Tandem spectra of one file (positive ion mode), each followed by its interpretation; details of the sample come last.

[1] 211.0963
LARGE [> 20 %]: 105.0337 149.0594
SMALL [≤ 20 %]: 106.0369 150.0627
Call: [M+H]+ of C11H14O4, probably 2-(2-Hydroxyethoxy)ethyl benzoate, O=C(OCCOCCO)c1ccccc1. Class: Benzene and substituted derivatives. Confidence 0.76. Eluted at 178 s.
Possible structures for C11H14O4 [M+H]+ (probability): 2-(2-Hydroxyethoxy)ethyl benzoate, O=C(OCCOCCO)c1ccccc1, p=0.76; not listed, p=0.24

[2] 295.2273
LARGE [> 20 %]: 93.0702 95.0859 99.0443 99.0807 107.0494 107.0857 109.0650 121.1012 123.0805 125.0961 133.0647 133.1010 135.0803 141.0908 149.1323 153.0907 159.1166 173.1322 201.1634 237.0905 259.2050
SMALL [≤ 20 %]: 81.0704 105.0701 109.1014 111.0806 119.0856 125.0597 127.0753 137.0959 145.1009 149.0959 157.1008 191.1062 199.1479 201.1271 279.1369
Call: Peaks explained: 133.0647 C9H9O+, 99.0443 C5H7O2+. C18H31O3+; most likely C18H30O3 as [M+H]+. No structure assigned. Confidence 0.87. Eluted at 171 s.

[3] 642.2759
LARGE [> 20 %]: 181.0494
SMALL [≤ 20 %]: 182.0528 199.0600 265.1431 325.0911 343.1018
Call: Peaks explained: 343.1018 C15H19O9+, 265.1431 C15H21O4+, 181.0494 C9H9O4+. Tentatively COc1cc(C(=O)OCC2OC(OC3CC4(C)COC(C)(C3)C4(O)C=CC(C)=CC(=O)O)C(O)C(O)C2O)cc(OC)c1O or a related isomer (C30H40O14, [M+NH4]+). Confidence 0.57. Eluted at 179 s.
Possible structures for C30H40O14 [M+NH4]+ (probability): COc1cc(C(=O)OCC2OC(OC3CC4(C)COC(C)(C3)C4(O)C=CC(C)=CC(=O)O)C(O)C(O)C2O)cc(OC)c1O, p=0.57; not listed, p=0.43

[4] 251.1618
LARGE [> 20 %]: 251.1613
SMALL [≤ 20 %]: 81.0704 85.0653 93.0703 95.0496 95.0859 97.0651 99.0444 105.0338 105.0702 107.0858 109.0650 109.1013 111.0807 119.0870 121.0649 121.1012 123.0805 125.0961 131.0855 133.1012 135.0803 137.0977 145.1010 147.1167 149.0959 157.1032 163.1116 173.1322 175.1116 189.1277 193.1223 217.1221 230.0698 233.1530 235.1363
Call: Main product ions: 133.1012 C10H13+, 109.0650 C7H9O+, 107.0858 C8H11+, 99.0444 C5H7O2+, 95.0859 C7H11+, 93.0703 C7H9+. Ion formula probably C13H24NaO3+. Confidence 0.58. Eluted at 179 s.

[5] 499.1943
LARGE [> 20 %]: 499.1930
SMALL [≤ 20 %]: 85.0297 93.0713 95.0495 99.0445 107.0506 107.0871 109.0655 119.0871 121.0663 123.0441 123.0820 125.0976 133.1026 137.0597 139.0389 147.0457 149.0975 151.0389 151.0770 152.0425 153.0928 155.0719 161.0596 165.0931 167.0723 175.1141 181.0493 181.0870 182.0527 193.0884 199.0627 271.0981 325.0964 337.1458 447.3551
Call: Likely O=C(CCc1ccc(O)cc1)CC(CCc1ccc(O)cc1)OC1OC(CO)C(O)C(O)C1O or a close isomer (C25H32O9, [M+Na]+). This ion alone may not settle the call. Confidence 0.70. Eluted at 174 s.

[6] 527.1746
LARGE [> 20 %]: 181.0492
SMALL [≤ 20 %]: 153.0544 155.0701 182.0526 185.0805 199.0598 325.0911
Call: Fragments: 185.0805 C9H13O4+, 181.0492 C9H9O4+. Tentatively COc1cc(C(=O)OCC2OC(Oc3cc(OC)c(OC)c(OC)c3)C(O)C(O)C2O)cc(OC)c1O or a related isomer (C24H30O13, [M+H]+). Class: Tannins. Confidence 0.53. Eluted at 175 s.
Possible structures for C24H30O13 [M+H]+ (probability): COc1cc(C(=O)OCC2OC(Oc3cc(OC)c(OC)c(OC)c3)C(O)C(O)C2O)cc(OC)c1O, p=0.12; COc1cc(OC)c(OC2OC(COC(=O)c3cc(OC)c(O)c(OC)c3)C(O)C(O)C2O)c(OC)c1 (in silico), p=0.04; not listed, p=0.84

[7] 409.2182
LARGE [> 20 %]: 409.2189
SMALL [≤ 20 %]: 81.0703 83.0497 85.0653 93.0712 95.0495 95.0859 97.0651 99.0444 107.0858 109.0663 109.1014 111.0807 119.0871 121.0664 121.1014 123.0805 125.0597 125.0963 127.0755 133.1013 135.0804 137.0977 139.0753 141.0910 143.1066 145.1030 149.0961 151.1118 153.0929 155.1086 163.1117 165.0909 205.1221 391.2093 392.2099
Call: Precursor loses H2O to 391.2093. Assigned ions: 391.2093 C20H32NaO6+, 149.0961 C10H13O+, 107.0858 C8H11+, 99.0444 C5H7O2+, 95.0495 C6H7O+, 85.0653 C5H9O+. C20H34NaO7+; most likely C20H34O7 as [M+Na]+. No structure assigned. Confidence 0.86. Eluted at 173 s.

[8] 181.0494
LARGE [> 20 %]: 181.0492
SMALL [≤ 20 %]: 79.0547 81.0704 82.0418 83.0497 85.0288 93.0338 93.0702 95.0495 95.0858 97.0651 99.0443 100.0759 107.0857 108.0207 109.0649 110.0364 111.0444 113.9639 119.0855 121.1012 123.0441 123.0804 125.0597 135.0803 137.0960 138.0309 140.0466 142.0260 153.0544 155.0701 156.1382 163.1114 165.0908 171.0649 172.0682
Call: Precursor loses CO to 153.0544, C3H2O3 to 95.0495. Peaks explained: 125.0597 C7H9O2+, 123.0441 C7H7O2+, 95.0495 C6H7O+, 85.0288 C4H5O2+. The ion is C9H9O4+. May be an in-source fragment. Confidence 1.00. Eluted at 175 s.

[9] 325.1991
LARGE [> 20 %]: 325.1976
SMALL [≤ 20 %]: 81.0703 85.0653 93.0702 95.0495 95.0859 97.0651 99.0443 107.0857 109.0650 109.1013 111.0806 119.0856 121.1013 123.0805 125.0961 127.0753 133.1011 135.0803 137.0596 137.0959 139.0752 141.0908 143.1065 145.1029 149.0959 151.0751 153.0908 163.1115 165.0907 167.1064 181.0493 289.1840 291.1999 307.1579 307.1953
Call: By mass alone: 109.0650 C7H9O+, 107.0857 C8H11+, 99.0443 C5H7O2+. Eluted at 171 s.

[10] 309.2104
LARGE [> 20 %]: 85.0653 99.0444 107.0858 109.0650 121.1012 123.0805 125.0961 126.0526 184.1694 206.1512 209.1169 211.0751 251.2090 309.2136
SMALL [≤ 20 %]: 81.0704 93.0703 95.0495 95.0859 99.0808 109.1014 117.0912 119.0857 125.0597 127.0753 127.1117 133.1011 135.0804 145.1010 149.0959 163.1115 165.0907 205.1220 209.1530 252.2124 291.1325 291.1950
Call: By mass alone: 121.1012 C9H13+, 107.0858 C8H11+, 99.0444 C5H7O2+. Eluted at 173 s.

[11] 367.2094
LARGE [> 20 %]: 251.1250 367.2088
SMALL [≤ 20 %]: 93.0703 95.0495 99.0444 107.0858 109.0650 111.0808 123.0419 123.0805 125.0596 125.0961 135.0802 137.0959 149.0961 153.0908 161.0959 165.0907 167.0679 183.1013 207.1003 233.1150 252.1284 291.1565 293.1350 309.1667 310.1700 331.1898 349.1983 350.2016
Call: Probably not a sample metabolite as such: magnesium adduct ion, MgC16H36O5Cl+. Confidence 0.67. Eluted at 177 s.

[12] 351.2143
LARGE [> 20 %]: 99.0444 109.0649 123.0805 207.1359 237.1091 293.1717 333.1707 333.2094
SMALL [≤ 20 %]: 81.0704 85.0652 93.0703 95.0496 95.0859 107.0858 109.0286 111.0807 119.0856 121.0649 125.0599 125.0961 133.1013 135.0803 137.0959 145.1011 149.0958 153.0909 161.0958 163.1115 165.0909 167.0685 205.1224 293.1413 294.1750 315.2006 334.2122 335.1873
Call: By mass alone: 109.0649 C7H9O+, 107.0858 C8H11+, 99.0444 C5H7O2+. Eluted at 176 s.

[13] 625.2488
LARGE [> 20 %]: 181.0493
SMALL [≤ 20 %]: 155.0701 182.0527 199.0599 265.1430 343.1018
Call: Tentatively COc1cc(C(=O)OCC2OC(OC3CC4(C)COC(C)(C3)C4(O)C=CC(C)=CC(=O)O)C(O)C(O)C2O)cc(OC)c1O or a related isomer (C30H40O14, [M+H]+). Class: Tannins. Confidence 0.64. Eluted at 179 s.
Possible structures for C30H40O14 [M+H]+ (probability): COc1cc(C(=O)OCC2OC(OC3CC4(C)COC(C)(C3)C4(O)C=CC(C)=CC(=O)O)C(O)C(O)C2O)cc(OC)c1O, p=0.64; not listed, p=0.36

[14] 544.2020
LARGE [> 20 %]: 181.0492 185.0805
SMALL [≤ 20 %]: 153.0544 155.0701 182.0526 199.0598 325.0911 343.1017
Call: Fragment formulas: 185.0805 C9H13O4+, 181.0492 C9H9O4+. Tentatively COc1cc(C(=O)OCC2OC(Oc3cc(OC)c(OC)c(OC)c3)C(O)C(O)C2O)cc(OC)c1O or a related isomer (C24H30O13, [M+NH4]+). Confidence 0.53. Eluted at 175 s.
Possible structures for C24H30O13 [M+NH4]+ (probability): COc1cc(C(=O)OCC2OC(Oc3cc(OC)c(OC)c(OC)c3)C(O)C(O)C2O)cc(OC)c1O, p=0.38; not listed, p=0.62

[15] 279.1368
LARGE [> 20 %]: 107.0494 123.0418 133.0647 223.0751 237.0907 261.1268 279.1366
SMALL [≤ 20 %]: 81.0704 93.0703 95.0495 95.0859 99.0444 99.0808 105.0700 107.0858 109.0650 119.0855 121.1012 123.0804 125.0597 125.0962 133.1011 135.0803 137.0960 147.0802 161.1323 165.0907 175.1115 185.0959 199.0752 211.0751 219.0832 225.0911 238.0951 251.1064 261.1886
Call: Precursor loses H2O to 261.1268, C3H6 to 237.0907, C4H8 to 223.0751, C5H8 to 211.0751. The ion is C19H19O2+. A better scan would help confirm this. Confidence 0.90. Eluted at 175 s.

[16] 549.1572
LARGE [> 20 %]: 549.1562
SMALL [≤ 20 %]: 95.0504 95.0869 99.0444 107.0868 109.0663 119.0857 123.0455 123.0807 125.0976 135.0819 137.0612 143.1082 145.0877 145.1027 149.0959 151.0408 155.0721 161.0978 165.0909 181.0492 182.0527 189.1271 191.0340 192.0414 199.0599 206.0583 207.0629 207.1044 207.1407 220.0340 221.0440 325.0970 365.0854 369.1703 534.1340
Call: Main product ions: 369.1703 C22H25O5+, 207.0629 C9H12NaO4+, 199.0599 C9H11O5+, 189.1271 C13H17O+, 181.0492 C9H9O4+, 149.0959 C10H13O+. Tentatively COc1cc(C(=O)OCC2OC(Oc3cc(OC)c(OC)c(OC)c3)C(O)C(O)C2O)cc(OC)c1O or a related isomer (C24H30O13, [M+Na]+). Confidence 0.52. Eluted at 176 s.
Possible structures for C24H30O13 [M+Na]+ (probability): COc1cc(C(=O)OCC2OC(Oc3cc(OC)c(OC)c(OC)c3)C(O)C(O)C2O)cc(OC)c1O, p=0.19; COc1cc(OC)c(OC2OC(COC(=O)c3cc(OC)c(O)c(OC)c3)C(O)C(O)C2O)c(OC)c1 (in silico), p=0.03; not listed, p=0.78

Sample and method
Source given for the study: drinking fountain
Acquired on: Q Exactive
Preparation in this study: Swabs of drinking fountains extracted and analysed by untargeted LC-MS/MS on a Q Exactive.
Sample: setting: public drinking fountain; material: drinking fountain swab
Dataset: Wide MS Course Human Habitat Group 5
Accession: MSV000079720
